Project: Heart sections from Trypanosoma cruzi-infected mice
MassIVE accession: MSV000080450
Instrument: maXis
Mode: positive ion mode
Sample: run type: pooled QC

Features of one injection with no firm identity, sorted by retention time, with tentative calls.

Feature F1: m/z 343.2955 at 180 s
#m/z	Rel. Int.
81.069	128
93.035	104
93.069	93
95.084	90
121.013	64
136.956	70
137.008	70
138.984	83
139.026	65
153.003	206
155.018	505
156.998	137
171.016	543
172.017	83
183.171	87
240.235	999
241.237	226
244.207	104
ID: Ion formula probably C19H39N2O3+. Some main peaks are unassigned, so the spectrum may be mixed.

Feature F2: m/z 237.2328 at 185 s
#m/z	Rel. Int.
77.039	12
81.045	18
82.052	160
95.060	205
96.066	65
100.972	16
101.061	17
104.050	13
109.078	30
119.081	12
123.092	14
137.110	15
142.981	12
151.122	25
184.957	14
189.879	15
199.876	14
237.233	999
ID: Not annotated.

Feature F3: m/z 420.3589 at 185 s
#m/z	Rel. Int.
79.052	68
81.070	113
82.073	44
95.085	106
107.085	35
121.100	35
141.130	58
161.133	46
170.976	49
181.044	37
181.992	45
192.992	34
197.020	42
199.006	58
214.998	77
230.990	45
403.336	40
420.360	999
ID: Not annotated.

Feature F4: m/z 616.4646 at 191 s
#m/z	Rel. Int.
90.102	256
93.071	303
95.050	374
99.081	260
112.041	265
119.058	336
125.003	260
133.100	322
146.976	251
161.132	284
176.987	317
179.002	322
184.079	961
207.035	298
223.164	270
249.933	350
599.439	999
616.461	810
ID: Mass differences fit NH3 to 599.439.

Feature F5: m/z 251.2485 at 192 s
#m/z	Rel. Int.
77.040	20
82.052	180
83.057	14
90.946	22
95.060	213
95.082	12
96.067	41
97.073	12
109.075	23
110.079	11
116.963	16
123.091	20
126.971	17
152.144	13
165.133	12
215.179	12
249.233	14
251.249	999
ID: Ion formula probably C16H31N2+.
Fragment ions: m/z 77.040 C6H5+ (C10H26N2 lost) | m/z 95.060 C5H7N2+ (C11H24 lost) | m/z 109.075 C6H9N2+ (C10H22 lost) | m/z 123.091 C7H11N2+ (C9H20 lost) | m/z 152.144 C10H18N+ (C6H13N lost) | m/z 251.249 precursor

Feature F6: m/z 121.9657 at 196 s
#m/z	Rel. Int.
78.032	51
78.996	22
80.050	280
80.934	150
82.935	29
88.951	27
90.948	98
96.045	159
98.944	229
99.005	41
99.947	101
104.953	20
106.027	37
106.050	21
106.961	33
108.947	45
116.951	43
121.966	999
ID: Unknown.

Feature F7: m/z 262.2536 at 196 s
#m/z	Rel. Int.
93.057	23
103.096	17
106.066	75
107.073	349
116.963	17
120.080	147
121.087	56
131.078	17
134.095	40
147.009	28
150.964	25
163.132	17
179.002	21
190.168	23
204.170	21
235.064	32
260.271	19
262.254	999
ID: Ion formula probably C18H32N+.
Fragment ions: m/z 106.066 C7H8N+ (C11H24 lost) | m/z 120.080 C8H10N+ (C10H22 lost) | m/z 134.095 C9H12N+ (C9H20 lost) | m/z 262.254 precursor

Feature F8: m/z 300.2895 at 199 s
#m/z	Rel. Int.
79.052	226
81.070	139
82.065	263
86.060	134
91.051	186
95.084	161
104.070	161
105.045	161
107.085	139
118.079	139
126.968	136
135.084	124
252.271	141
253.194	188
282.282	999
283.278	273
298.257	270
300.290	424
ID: Ion formula probably C18H38NO2+. Some main peaks are unassigned, so the spectrum may be mixed.

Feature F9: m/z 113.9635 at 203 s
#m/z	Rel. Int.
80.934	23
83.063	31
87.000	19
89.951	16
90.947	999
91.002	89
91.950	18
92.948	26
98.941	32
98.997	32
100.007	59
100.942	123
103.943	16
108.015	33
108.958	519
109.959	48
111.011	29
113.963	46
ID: Reads as inorganic or metal-containing ion.

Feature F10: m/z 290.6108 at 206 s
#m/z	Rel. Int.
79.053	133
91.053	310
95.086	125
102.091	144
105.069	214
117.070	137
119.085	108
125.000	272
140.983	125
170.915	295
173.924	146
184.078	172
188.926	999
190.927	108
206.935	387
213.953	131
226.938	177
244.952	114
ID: Unknown.

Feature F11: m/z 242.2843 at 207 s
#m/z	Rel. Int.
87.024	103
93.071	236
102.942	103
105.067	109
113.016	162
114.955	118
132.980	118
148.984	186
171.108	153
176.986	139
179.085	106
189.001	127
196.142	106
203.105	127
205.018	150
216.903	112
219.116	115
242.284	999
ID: Ion formula probably C16H36N+. Some main peaks are unassigned, so the spectrum may be mixed.

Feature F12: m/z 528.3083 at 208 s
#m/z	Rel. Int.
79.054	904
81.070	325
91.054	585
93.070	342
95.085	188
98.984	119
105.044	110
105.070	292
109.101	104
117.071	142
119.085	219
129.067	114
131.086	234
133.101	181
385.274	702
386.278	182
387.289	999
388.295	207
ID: Ion formula probably C27H47NO7P+.
Fragment ions: m/z 79.054 C6H7+ | m/z 81.070 C6H9+ | m/z 91.054 C7H7+ | m/z 93.070 C7H9+ | m/z 95.085 C7H11+ | m/z 98.984 H4O4P+ | m/z 105.070 C8H9+ | m/z 109.101 C8H13+ | m/z 117.071 C9H9+ | m/z 119.085 C9H11+ | m/z 131.086 C10H11+ | m/z 133.101 C10H13+ | m/z 387.289 C25H39O3+ (C2H8NO4P lost)

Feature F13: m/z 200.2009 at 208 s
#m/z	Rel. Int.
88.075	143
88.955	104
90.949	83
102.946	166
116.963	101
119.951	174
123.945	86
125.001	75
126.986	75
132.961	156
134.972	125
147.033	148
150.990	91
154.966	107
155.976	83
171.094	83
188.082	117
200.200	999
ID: Ion formula probably C12H26NO+. Some main peaks are unassigned, so the spectrum may be mixed.

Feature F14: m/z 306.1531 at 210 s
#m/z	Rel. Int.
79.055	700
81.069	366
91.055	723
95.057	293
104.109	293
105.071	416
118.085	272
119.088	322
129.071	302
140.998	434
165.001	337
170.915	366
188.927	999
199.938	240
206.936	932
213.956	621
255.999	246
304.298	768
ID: Ion formula probably C12H21N5NaO3+. This spectrum alone may not be enough to confirm it. Some main peaks are unassigned, so the spectrum may be mixed.

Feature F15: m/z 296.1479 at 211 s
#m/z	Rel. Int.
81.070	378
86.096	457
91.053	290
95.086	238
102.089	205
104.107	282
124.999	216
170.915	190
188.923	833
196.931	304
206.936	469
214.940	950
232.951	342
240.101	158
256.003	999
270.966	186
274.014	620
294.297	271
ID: No annotation.

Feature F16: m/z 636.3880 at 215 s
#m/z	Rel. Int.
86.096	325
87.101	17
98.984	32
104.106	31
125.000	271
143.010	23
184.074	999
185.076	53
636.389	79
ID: Ion formula probably C31H59NO10P+.
Fragment ions: m/z 86.096 C5H12N+ | m/z 125.000 C2H6O4P+ | m/z 636.389 precursor

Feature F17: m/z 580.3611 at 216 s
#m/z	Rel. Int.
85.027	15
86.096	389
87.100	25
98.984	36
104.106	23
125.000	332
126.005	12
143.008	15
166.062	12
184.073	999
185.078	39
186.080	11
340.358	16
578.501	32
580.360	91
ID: Likely formula C28H54NO9P ([M+H]+, ion C28H55NO9P+).
Fragment ions: m/z 86.096 C5H12N+ | m/z 125.000 C2H6O4P+ | m/z 184.073 C5H15NO4P+ | m/z 580.360 precursor

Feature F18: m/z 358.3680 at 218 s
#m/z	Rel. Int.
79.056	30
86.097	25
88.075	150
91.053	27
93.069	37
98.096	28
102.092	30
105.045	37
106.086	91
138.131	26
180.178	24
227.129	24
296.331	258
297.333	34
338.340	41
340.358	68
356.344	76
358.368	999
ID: Ion formula probably C22H48NO2+.
Structure candidates, most likely first: 0.10 behenic-acid, CCCCCCCCCCCCCCCCCCCCCC(=O)O as [M+NH4]+ | 0.04 2-[2-(octadecylamino)ethoxy]ethanol, CCCCCCCCCCCCCCCCCCNCCOCCO as [M+H]+ | 0.86 other
Fragment ions: m/z 86.097 C5H12N+ | m/z 88.075 C4H10NO+ | m/z 93.069 C7H9+ | m/z 98.096 C6H12N+ | m/z 102.092 C5H12NO+ | m/z 106.086 C4H12NO2+ | m/z 296.331 C20H42N+ (C2H6O2 lost) | m/z 340.358 C22H46NO+ (H2O lost) | m/z 358.368 precursor

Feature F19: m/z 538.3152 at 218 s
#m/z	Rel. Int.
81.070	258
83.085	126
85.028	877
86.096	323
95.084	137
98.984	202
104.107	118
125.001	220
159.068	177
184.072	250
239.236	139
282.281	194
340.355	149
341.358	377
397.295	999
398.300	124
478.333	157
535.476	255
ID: Ion formula probably C25H49NO9P+.
Fragment ions: m/z 81.070 C6H9+ | m/z 83.085 C6H11+ | m/z 85.028 C4H5O2+ | m/z 86.096 C5H12N+ | m/z 95.084 C7H11+ | m/z 98.984 H4O4P+ | m/z 104.107 C5H14NO+ | m/z 125.001 C2H6O4P+ | m/z 184.072 C5H15NO4P+ | m/z 239.236 C16H31O+ | m/z 282.281 C18H36NO+ | m/z 340.355 C22H46NO+ (C3H3O8P lost) | m/z 397.295 C23H41O5+ (C2H8NO4P lost)

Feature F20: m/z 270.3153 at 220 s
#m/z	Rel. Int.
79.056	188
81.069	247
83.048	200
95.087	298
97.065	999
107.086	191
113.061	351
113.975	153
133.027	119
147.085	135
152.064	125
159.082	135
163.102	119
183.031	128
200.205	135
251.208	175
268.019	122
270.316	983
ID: Ion formula probably C18H40N+. This scan alone may not settle the call. Some main peaks are unassigned, so the spectrum may be mixed.

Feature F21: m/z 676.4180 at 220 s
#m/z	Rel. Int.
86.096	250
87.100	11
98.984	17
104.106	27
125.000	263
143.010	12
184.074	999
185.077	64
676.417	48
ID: Likely the lipid PC 26:3;O2 (C34H62NO10P, [M+H]+).
Fragment ions: m/z 86.096 C5H12N+ | m/z 125.000 C2H6O4P+ | m/z 676.417 precursor

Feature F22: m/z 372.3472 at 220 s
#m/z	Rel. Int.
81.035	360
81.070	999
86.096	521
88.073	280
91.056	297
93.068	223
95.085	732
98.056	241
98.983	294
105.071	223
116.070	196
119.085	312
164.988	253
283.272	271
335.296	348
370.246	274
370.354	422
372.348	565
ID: Ion formula probably C22H46NO3+. This scan alone may not settle the call.

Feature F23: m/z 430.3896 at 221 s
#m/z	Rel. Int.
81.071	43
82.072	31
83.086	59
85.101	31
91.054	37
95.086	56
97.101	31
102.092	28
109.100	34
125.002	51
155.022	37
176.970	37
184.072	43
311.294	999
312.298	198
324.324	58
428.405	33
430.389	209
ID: [M]+ of C25H52NO4; a weak lead is bis(2-hydroxyethyl)-methyl-(2-octadecanoyloxyethyl)azanium, CCCCCCCCCCCCCCCCCC(=O)OCC[N+](C)(CCO)CCO or something close to it. This scan alone may not settle the call.
Structure candidates, most likely first: 0.55 bis(2-hydroxyethyl)-methyl-(2-octadecanoyloxyethyl)azanium, CCCCCCCCCCCCCCCCCC(=O)OCC[N+](C)(CCO)CCO as [M]+ | 0.03 2-(2-prop-2-enoxyethoxy)ethyl octadecanoate, C=CCOCCOCCOC(=O)CCCCCCCCCCCCCCCCC as [M+NH4]+ | 0.03 2-[2-[2-(methylamino)ethoxy]ethoxy]ethyl octadecanoate, CCCCCCCCCCCCCCCCCC(=O)OCCOCCOCCNC as [M+H]+ | 0.39 other
Fragment ions: m/z 81.071 C6H9+ | m/z 83.086 C6H11+ | m/z 95.086 C7H11+ | m/z 311.294 C20H39O2+ (C5H13NO2 lost) | m/z 324.324 C21H42NO+ (C4H10O3 lost) | m/z 430.389 precursor

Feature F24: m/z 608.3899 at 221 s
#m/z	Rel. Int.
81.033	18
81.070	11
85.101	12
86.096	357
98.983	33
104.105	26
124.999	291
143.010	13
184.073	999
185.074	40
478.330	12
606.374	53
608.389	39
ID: A weak lead: PC 22:1;O, C30H58NO9P, [M+H]+.
Fragment ions: m/z 86.096 C5H12N+ | m/z 124.999 C2H6O4P+ | m/z 184.073 C5H15NO4P+ | m/z 608.389 precursor

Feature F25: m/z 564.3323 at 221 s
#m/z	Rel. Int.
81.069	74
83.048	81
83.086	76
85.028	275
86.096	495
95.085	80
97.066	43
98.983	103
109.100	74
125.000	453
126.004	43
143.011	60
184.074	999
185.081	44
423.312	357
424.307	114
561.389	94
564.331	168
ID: Ion formula probably C27H51NO9P+.
Fragment ions: m/z 81.069 C6H9+ | m/z 83.048 C5H7O+ | m/z 83.086 C6H11+ | m/z 85.028 C4H5O2+ | m/z 86.096 C5H12N+ | m/z 95.085 C7H11+ | m/z 97.066 C6H9O+ | m/z 98.983 H4O4P+ | m/z 109.100 C8H13+ | m/z 125.000 C2H6O4P+ | m/z 143.011 C2H8O5P+ | m/z 184.074 C5H15NO4P+ | m/z 185.081 C9H13O4+ | m/z 423.312 C25H43O5+ (C2H8NO4P lost) | m/z 424.307 C24H42NO5+ (C3H9O4P lost) | m/z 564.331 precursor
